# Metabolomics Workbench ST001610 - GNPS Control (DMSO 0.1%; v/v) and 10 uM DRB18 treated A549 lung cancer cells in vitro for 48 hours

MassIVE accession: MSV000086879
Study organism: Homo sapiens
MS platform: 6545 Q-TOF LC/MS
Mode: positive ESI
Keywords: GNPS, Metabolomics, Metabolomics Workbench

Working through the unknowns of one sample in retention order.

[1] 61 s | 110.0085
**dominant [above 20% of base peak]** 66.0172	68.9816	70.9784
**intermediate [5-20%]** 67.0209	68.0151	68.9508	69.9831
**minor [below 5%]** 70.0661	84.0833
Likely inorganic or metal-containing ion. (p = 0.80)

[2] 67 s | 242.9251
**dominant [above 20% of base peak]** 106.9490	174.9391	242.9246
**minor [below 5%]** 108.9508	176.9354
Likely inorganic or metal-containing ion. This scan alone may not settle the call. (p = 0.78)

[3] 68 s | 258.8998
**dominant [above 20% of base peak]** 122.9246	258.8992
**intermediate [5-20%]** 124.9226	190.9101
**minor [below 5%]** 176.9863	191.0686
Likely inorganic or metal-containing ion. (p = 0.80)
